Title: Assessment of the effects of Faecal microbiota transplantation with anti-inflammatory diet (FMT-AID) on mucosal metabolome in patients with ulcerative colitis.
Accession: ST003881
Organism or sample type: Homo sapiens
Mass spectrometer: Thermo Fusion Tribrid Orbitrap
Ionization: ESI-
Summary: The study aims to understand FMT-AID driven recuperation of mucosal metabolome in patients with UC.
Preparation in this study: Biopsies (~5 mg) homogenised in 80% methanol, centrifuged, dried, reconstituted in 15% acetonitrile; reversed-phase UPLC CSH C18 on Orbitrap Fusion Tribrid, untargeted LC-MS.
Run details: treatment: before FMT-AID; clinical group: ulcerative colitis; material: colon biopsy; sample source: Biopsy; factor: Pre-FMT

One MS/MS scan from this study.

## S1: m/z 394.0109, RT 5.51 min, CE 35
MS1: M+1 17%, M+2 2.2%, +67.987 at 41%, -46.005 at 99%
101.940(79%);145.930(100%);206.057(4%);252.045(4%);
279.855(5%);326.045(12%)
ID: Reads as inorganic or metal-containing ion. A better scan would help confirm this.
